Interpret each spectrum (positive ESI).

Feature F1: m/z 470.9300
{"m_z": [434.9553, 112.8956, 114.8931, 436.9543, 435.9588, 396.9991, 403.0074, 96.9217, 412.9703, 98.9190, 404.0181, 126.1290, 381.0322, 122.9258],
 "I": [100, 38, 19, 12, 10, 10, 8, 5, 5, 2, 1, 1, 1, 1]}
Likely inorganic or metal-containing ion. Retention time: 0.3 min.

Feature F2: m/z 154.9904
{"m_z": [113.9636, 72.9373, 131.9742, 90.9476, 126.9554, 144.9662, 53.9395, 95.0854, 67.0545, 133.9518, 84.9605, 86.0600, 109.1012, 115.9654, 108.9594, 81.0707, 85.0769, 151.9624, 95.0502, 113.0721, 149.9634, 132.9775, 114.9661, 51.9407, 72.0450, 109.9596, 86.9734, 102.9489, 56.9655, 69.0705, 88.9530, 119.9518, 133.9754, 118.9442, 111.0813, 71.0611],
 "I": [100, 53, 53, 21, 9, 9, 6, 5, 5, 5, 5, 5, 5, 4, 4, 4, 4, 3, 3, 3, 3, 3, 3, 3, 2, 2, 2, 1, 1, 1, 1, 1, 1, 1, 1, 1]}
Likely inorganic or metal-containing ion. Retention time: 0.1 min.

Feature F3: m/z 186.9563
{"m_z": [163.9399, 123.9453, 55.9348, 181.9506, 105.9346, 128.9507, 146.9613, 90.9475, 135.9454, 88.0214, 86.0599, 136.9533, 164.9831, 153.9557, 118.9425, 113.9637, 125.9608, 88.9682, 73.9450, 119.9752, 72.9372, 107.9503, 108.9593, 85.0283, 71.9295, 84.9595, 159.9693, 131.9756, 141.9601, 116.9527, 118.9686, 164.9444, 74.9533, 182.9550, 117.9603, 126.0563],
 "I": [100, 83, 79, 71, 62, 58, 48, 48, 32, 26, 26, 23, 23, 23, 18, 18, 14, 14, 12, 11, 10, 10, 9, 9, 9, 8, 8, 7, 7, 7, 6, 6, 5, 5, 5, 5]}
Likely inorganic or metal-containing ion. Retention time: 0.1 min.

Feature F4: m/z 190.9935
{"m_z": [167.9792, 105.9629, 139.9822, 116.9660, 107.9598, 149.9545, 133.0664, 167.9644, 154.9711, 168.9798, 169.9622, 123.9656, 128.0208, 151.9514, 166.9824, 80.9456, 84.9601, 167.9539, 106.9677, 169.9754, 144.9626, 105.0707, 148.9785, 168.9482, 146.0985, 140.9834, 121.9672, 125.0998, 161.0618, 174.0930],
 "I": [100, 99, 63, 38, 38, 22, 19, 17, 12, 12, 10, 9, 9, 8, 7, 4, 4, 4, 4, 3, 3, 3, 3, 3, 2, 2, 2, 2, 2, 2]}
Likely inorganic or metal-containing ion. Retention time: 0.1 min.

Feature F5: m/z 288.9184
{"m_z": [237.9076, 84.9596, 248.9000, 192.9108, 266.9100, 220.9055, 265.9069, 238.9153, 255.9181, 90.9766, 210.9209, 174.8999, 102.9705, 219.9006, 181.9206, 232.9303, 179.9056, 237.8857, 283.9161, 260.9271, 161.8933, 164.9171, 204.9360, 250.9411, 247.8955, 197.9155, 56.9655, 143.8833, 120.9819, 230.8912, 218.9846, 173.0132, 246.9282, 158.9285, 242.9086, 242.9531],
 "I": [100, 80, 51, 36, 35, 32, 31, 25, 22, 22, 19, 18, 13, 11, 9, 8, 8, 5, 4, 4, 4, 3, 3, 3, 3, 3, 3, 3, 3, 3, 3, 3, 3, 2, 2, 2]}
Likely inorganic or metal-containing ion. Retention time: 0.2 min.

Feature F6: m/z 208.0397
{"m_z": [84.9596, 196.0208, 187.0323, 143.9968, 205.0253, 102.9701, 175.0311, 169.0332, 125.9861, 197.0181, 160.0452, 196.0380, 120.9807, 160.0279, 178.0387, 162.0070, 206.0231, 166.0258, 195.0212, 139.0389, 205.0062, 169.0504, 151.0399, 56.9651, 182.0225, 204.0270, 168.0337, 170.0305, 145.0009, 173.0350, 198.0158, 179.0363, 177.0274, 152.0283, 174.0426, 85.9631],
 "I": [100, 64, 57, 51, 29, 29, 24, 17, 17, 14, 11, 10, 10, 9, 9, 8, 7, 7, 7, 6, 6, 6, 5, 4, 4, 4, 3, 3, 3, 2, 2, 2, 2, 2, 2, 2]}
Probably not a sample metabolite as such: calcium adduct ion, CaC7H10N3O2+. Retention time: 0.2 min.

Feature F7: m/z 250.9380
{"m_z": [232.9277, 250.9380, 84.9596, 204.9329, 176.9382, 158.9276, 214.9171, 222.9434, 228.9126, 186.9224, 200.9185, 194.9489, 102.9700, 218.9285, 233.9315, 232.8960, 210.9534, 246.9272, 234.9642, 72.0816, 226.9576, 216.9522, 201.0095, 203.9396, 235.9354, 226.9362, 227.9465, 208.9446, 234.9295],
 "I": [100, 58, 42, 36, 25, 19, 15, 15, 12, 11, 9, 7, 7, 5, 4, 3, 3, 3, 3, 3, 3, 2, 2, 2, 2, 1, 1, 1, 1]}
Likely inorganic or metal-containing ion. Retention time: 0.2 min.

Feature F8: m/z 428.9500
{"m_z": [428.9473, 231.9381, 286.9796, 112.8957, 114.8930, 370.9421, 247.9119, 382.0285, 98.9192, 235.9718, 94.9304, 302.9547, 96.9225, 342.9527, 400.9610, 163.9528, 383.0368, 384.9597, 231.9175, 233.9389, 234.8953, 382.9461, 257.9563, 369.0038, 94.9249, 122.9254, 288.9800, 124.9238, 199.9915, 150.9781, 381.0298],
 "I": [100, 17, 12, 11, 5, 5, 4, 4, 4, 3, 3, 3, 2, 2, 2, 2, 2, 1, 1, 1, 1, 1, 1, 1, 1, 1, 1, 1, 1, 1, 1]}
Likely inorganic or metal-containing ion. Retention time: 0.3 min.

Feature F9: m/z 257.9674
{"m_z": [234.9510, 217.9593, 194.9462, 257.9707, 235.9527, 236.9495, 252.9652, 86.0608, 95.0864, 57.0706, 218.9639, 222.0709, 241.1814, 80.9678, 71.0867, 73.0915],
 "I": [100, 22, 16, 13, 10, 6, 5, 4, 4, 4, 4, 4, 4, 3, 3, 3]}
Likely inorganic or metal-containing ion. Retention time: 0.1 min.

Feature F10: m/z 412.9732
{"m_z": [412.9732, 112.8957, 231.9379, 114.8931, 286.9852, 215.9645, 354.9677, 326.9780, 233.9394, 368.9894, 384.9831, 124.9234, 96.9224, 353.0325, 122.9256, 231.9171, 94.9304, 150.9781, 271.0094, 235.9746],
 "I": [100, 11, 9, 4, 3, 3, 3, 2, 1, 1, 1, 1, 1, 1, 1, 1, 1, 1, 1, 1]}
Likely inorganic or metal-containing ion. Retention time: 0.3 min.

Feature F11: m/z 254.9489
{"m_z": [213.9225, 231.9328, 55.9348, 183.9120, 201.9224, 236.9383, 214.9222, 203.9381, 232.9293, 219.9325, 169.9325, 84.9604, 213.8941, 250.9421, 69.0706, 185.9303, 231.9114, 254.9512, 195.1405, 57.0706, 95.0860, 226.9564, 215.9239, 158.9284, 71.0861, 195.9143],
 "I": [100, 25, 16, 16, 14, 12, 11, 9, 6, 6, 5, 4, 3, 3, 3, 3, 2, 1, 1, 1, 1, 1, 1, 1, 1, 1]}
Likely inorganic or metal-containing ion. Retention time: 0.2 min.

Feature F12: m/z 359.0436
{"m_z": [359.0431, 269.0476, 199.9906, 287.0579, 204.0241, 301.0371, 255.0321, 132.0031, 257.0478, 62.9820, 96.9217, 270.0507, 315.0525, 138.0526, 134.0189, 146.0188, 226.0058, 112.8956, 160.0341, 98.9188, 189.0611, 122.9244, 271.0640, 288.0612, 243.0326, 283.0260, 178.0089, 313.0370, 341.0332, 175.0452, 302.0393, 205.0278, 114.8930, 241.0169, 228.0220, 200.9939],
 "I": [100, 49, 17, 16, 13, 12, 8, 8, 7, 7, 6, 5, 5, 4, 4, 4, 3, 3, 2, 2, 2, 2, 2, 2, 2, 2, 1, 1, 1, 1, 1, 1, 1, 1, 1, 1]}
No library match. Formula candidates: C15H11N4O5S+ (score 0.32, explains 84%). Retention time: 0.3 min.

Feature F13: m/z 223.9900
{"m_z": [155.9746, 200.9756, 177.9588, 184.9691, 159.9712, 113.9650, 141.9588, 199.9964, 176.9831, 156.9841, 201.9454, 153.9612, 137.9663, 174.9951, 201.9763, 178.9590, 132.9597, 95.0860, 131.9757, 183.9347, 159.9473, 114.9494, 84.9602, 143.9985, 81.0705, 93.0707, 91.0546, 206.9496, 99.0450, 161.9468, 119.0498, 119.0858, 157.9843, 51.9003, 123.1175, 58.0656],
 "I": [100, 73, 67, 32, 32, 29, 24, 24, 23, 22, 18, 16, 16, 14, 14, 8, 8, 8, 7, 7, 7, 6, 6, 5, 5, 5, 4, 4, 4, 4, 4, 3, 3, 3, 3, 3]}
Likely inorganic or metal-containing ion. Retention time: 0.1 min.

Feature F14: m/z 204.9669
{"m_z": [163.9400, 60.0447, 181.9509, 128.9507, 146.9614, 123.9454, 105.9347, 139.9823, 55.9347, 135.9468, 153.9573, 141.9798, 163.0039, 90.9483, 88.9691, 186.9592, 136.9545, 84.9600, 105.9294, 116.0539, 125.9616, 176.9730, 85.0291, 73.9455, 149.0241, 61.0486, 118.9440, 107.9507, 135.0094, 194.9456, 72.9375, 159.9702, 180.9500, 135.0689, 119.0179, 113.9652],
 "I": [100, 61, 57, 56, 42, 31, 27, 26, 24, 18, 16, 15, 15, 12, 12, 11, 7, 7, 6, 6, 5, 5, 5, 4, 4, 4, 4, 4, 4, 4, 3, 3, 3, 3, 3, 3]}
Likely inorganic or metal-containing ion. Retention time: 0.1 min.

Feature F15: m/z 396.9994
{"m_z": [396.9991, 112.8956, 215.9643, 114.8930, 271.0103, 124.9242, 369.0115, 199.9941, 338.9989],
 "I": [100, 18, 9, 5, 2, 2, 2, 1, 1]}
Likely inorganic or metal-containing ion. Retention time: 0.3 min.

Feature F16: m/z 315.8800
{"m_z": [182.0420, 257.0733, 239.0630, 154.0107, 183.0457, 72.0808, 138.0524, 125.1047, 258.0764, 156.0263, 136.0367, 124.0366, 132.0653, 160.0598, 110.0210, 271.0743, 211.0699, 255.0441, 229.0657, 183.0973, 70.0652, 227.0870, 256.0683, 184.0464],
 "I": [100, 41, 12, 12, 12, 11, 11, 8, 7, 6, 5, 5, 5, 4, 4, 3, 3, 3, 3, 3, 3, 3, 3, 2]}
Likely inorganic or metal-containing ion. A better scan would help confirm this. Retention time: 0.2 min.

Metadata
Species: Homo sapiens
Mass spectrometer: Q Exactive
Preparation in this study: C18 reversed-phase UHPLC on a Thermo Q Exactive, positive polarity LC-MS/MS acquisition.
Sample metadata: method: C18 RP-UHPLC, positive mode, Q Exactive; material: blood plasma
Dataset: ONR HumanStudy
